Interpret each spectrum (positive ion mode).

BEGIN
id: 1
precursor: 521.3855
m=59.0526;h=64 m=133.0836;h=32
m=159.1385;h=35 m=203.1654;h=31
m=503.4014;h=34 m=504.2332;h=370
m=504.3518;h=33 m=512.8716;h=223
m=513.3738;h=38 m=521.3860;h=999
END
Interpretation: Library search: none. Formula: undetermined. By mass alone: 159.1385 C9H19O2+. Elutes at 61 s.

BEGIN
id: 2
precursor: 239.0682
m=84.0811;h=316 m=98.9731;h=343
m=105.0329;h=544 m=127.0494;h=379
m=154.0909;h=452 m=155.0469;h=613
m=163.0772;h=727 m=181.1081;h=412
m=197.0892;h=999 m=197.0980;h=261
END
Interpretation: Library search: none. Formula: undetermined. By mass alone: 84.0811 C5H10N+. Elutes at 60 s.

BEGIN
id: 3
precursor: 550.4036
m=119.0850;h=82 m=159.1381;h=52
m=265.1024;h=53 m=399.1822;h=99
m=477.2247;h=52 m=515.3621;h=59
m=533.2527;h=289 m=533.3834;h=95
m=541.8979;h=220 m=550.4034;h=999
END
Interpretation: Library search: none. Formula: undetermined. By mass alone: 119.0850 C9H11+. Elutes at 69 s.

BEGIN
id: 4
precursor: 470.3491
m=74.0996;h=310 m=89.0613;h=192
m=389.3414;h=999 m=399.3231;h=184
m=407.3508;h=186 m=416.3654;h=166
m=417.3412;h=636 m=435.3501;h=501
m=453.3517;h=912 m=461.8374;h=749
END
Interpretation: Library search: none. Formula: undetermined. Elutes at 59 s.

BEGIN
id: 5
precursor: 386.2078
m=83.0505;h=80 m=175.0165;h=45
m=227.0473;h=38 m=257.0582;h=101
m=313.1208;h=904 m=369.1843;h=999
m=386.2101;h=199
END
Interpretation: Tentative composition C19H33NO5P+. Elutes at 48 s.
Peak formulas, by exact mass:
386.2101 C19H33NO5P+ (precursor)
369.1843 C19H30O5P+ (NH3 lost)
313.1208 C15H22O5P+ (C4H11N lost)
257.0582 C11H14O5P+
175.0165 C6H8O4P+

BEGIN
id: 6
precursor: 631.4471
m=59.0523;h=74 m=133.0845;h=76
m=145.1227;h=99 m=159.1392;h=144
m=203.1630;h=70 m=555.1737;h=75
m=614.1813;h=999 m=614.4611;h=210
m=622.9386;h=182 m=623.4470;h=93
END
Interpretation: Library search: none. Formula: undetermined. By mass alone: 159.1392 C9H19O2+, 145.1227 C8H17O2+. Elutes at 49 s.

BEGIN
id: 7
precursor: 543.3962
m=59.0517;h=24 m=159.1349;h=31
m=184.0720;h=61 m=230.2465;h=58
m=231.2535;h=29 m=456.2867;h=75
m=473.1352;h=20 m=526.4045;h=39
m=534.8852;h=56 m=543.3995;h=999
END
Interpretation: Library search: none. Formula: undetermined. Elutes at 62 s.

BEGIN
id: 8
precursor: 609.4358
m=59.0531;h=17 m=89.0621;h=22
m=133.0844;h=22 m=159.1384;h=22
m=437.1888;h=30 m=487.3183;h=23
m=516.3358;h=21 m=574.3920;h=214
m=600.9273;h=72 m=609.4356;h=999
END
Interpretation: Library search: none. Formula: undetermined. By mass alone: 159.1384 C9H19O2+. Elutes at 53 s.

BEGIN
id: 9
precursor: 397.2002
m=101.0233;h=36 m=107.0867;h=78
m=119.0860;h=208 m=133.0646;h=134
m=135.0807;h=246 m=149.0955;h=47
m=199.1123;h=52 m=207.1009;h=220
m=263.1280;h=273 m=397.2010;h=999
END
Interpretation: Tentative composition C24H29O5+. Elutes at 69 s.
Peak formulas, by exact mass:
397.2010 C24H29O5+ (precursor)
263.1280 C15H19O4+
207.1009 C12H15O3+
199.1123 C14H15O+
149.0955 C10H13O+
135.0807 C9H11O+
133.0646 C9H9O+
119.0860 C9H11+
107.0867 C8H11+
101.0233 C4H5O3+
Candidates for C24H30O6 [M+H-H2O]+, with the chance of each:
Dimethyldibenzylidene sorbitol, Cc1ccc(C2OC3COC(c4ccc(C)c(C)c4)OC3C(C(O)CO)O2)cc1C (10%)
Cc1cc(C)cc(C2OC3COC(c4cc(C)cc(C)c4)OC3C(C(O)CO)O2)c1 (3%)
other (87%)

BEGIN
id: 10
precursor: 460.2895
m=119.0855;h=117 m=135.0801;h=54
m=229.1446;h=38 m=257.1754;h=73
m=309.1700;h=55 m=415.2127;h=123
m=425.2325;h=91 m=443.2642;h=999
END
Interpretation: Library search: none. Formula: undetermined. Mass differences fit NH3 to 443.2642. By mass alone: 119.0855 C9H11+. Elutes at 59 s.

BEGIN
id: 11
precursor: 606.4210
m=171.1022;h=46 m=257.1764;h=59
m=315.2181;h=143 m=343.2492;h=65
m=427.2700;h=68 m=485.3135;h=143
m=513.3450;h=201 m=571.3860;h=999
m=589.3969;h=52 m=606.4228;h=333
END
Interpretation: C31H60NO10+; most likely C31H56O10 as [M+NH4]+. No structure assigned. Elutes at 49 s.
Peak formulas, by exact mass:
606.4228 C31H60NO10+ (precursor)
589.3969 C31H57O10+ (NH3 lost)
571.3860 C31H55O9+ (H2O + NH3 lost)
513.3450 C28H49O8+ (C3H11NO2 lost)
343.2492 C19H35O5+
315.2181 C17H31O5+
257.1764 C14H25O4+
171.1022 C9H15O3+

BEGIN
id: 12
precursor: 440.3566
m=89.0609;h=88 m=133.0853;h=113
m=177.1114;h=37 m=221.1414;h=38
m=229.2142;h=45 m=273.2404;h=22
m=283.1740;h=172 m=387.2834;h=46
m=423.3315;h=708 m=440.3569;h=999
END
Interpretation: [M+NH4]+ of C22H46O7; a weak lead is CCCCCCCCCCOCCOCCOCCOCCOCCOCCO or something close to it. Elutes at 69 s.
Peak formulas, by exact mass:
440.3569 C22H50NO7+ (precursor)
423.3315 C22H47O7+ (NH3 lost)
283.1740 C12H27O7+
177.1114 C8H17O4+
133.0853 C6H13O3+
Candidates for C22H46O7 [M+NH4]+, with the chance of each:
CCCCCCCCCCOCCOCCOCCOCCOCCOCCO (53%)
CCCCCC(CCC)COCCOCCOCCOCCOCCOCCO (4%)
CCCCCCCC(C)COCCOCCOCCOCCOCCOCCO (4%)
CC(C)CCCCCCCOCCOCCOCCOCCOCCOCCO (3%)
other (36%)

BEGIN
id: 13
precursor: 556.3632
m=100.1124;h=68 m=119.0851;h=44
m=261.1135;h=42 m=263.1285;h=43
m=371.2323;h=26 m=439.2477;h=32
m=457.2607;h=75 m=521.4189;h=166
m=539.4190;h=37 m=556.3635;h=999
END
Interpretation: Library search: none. Formula: undetermined. By mass alone: 119.0851 C9H11+, 100.1124 C6H14N+. Elutes at 56 s.

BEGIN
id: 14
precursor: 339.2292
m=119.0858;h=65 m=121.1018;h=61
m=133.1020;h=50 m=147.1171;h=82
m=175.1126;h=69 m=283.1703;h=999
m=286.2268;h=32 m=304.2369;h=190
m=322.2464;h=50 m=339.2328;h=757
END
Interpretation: Tentative composition C23H31O2+. Elutes at 50 s.
Peak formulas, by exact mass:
339.2328 C23H31O2+ (precursor)
283.1703 C19H23O2+ (C4H8 lost)
175.1126 C12H15O+
147.1171 C11H15+
133.1020 C10H13+
121.1018 C9H13+
119.0858 C9H11+

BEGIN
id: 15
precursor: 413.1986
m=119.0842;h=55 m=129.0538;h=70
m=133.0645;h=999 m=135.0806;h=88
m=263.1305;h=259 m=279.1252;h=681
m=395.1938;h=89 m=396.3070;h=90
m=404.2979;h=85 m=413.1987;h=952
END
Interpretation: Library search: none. Formula candidates: C21H33O6S+ (56% of fragment height). Elutes at 48 s.

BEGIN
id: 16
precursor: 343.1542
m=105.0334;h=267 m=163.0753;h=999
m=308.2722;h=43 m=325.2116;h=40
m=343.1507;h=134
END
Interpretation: [M+H]+ of C20H22O5; best candidate, uncertain: Di(propylene glycol) dibenzoate, CC(COCC(C)OC(=O)c1ccccc1)OC(=O)c1ccccc1. Elutes at 55 s.
Peak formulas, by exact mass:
343.1507 C20H23O5+ (precursor)
163.0753 C10H11O2+
105.0334 C7H5O+
Candidates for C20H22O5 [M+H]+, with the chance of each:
Di(propylene glycol) dibenzoate, CC(COCC(C)OC(=O)c1ccccc1)OC(=O)c1ccccc1 (69%)
2-(2-benzoyloxypropoxy)propyl benzoate, CC(COC(=O)c1ccccc1)OCC(C)OC(=O)c1ccccc1 (9%)
3-(3-benzoyloxypropoxy)propyl benzoate, O=C(OCCCOCCCOC(=O)c1ccccc1)c1ccccc1 (8%)
2-(1-benzoyloxypropan-2-yloxy)propyl benzoate, CC(COC(=O)c1ccccc1)OC(C)COC(=O)c1ccccc1 (8%)
other (6%)

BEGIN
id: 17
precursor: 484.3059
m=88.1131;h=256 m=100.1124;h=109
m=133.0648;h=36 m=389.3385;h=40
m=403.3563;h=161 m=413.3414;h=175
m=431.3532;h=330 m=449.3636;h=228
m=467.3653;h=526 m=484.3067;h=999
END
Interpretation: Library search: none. Formula: undetermined. By mass alone: 100.1124 C6H14N+, 88.1131 C5H14N+. Elutes at 56 s.

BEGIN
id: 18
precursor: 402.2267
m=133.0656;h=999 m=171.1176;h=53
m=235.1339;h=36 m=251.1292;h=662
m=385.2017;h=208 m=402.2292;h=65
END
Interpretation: Tentative composition C23H32NO5+. Elutes at 52 s.
Peak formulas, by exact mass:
402.2292 C23H32NO5+ (precursor)
385.2017 C23H29O5+ (NH3 lost)
251.1292 C14H19O4+
171.1176 C13H15+
133.0656 C9H9O+

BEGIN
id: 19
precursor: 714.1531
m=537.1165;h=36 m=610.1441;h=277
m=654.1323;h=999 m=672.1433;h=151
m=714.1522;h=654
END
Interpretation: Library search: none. Formula: undetermined. Mass differences fit C2H2O to 672.1433, C2H4O2 to 654.1323. Elutes at 51 s.

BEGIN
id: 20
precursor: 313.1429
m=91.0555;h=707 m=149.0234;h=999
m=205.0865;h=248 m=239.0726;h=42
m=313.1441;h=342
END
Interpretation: [M+H]+ of C19H20O4; probably Benzyl butyl phthalate, CCCCOC(=O)c1ccccc1C(=O)OCc1ccccc1 or a near isomer. Likely class: Benzene and substituted derivatives. Elutes at 60 s.
Peak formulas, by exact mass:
313.1441 C19H21O4+ (precursor)
205.0865 C12H13O3+
149.0234 C8H5O3+
Candidates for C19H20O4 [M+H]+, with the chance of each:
Benzyl butyl phthalate, CCCCOC(=O)c1ccccc1C(=O)OCc1ccccc1 (45%)
other (55%)

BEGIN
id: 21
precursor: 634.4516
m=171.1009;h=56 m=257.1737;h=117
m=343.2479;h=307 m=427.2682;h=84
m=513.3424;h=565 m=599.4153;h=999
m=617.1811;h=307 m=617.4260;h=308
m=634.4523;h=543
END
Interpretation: C33H64NO10+; most likely C33H60O10 as [M+NH4]+. No structure assigned. Elutes at 70 s.
Peak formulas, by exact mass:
634.4523 C33H64NO10+ (precursor)
617.4260 C33H61O10+ (NH3 lost)
599.4153 C33H59O9+ (H2O + NH3 lost)
343.2479 C19H35O5+
257.1737 C14H25O4+
171.1009 C9H15O3+
Candidates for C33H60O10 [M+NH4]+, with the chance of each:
CC(C)(CO)COC(=O)CCCCCCCC(=O)OCC(C)(C)COC(=O)CCCCCCCC(=O)OCC(C)(C)CO (in silico) (17%)
other (83%)

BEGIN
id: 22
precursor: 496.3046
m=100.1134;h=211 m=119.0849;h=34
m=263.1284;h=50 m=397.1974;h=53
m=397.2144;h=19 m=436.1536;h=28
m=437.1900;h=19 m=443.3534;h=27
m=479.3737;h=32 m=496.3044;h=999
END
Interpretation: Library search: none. Formula: undetermined. By mass alone: 119.0849 C9H11+. Elutes at 56 s.

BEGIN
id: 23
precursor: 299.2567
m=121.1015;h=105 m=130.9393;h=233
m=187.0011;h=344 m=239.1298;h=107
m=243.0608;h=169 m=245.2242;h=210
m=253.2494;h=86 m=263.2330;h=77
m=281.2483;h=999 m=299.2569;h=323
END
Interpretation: Tentative composition C18H35O3+. This scan alone may not settle the call. Elutes at 60 s.
Peak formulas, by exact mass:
299.2569 C18H35O3+ (precursor)
281.2483 C18H33O2+ (H2O lost)
121.1015 C9H13+
Candidates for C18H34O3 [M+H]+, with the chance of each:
10-Oxooctadecanoic acid, CCCCCCCCC(=O)CCCCCCCCC(=O)O (9%)
12-Oxooctadecanoic acid, CCCCCCC(=O)CCCCCCCCCCC(=O)O (5%)
4-Oxooctadecanoic acid, CCCCCCCCCCCCCCC(=O)CCC(=O)O (3%)
other (83%)

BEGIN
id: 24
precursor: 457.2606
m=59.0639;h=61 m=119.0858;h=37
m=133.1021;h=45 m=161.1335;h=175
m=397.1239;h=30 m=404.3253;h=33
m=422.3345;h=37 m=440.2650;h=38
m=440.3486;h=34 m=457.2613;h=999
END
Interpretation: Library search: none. Formula: undetermined. By mass alone: 161.1335 C12H17+, 133.1021 C10H13+, 119.0858 C9H11+. Elutes at 53 s.

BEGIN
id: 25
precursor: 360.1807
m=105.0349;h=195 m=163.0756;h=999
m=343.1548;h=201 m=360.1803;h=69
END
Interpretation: [M+NH4]+ of C20H22O5; a weak lead is Di(propylene glycol) dibenzoate, CC(COCC(C)OC(=O)c1ccccc1)OC(=O)c1ccccc1 or something close to it. Elutes at 58 s.
Peak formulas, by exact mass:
360.1803 C20H26NO5+ (precursor)
343.1548 C20H23O5+ (NH3 lost)
163.0756 C10H11O2+
Candidates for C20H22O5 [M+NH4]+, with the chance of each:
Di(propylene glycol) dibenzoate, CC(COCC(C)OC(=O)c1ccccc1)OC(=O)c1ccccc1 (40%)
3-(3-benzoyloxypropoxy)propyl benzoate, O=C(OCCCOCCCOC(=O)c1ccccc1)c1ccccc1 (8%)
2-(2-benzoyloxypropoxy)propyl benzoate, CC(COC(=O)c1ccccc1)OCC(C)OC(=O)c1ccccc1 (4%)
2-(1-benzoyloxypropan-2-yloxy)propyl benzoate, CC(COC(=O)c1ccccc1)OC(C)COC(=O)c1ccccc1 (3%)
other (45%)

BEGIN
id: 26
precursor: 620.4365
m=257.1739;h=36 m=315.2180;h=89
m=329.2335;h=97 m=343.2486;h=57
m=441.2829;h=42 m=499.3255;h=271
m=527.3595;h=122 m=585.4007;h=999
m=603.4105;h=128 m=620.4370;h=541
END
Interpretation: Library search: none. Formula: undetermined. Mass differences fit NH3 to 603.4105, H2O + NH3 to 585.4007. Elutes at 69 s.

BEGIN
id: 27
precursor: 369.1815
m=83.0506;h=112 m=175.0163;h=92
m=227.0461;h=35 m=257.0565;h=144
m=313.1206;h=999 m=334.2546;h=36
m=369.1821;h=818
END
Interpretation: Tentative composition C21H25N2O4+. Elutes at 48 s.
Peak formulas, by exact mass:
369.1821 C21H25N2O4+ (precursor)
313.1206 C17H17N2O4+ (C4H8 lost)
257.0565 C13H9N2O4+

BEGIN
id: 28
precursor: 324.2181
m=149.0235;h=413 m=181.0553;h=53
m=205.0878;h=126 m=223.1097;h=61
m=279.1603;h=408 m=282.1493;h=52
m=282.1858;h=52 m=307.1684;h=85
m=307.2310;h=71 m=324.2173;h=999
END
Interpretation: Tentative composition C18H30NO4+. This scan alone may not settle the call. Elutes at 68 s.
Peak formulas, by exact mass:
324.2173 C18H30NO4+ (precursor)
279.1603 C16H23O4+ (C2H7N lost)
149.0235 C8H5O3+

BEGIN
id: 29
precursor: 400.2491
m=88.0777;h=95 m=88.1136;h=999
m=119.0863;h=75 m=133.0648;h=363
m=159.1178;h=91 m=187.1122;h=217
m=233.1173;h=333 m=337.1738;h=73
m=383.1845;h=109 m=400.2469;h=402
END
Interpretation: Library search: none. Formula: undetermined. By mass alone: 159.1178 C12H15+, 119.0863 C9H11+. Elutes at 61 s.

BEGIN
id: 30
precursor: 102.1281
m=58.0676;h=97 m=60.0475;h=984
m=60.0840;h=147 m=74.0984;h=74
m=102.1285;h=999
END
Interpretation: Tentative composition C6H16N+. Elutes at 63 s.

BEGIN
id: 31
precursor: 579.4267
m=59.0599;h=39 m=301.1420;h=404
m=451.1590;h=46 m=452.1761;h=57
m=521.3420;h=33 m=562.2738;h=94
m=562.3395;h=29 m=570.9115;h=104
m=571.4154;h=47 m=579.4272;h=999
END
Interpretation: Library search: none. Formula: undetermined. By mass alone: 59.0599 C2H7N2+. Elutes at 72 s.

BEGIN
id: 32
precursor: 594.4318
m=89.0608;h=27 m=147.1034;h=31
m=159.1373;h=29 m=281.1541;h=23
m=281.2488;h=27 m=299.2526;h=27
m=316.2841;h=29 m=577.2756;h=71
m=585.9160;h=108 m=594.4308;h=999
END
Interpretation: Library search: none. Formula: undetermined. By mass alone: 89.0608 C4H9O2+. Elutes at 64 s.

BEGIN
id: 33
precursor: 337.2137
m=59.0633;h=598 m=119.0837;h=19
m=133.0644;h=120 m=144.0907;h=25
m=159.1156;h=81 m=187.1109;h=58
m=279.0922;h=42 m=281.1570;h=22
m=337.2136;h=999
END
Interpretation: Tentative composition C18H34KO3+. Another ion of the same compound would help confirm this. Elutes at 66 s.

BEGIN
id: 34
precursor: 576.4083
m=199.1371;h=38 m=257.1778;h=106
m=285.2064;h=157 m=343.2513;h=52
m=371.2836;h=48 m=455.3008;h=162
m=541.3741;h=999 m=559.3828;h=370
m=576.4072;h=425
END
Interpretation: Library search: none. Formula: undetermined. Mass differences fit NH3 to 559.3828, H2O + NH3 to 541.3741. Elutes at 51 s.

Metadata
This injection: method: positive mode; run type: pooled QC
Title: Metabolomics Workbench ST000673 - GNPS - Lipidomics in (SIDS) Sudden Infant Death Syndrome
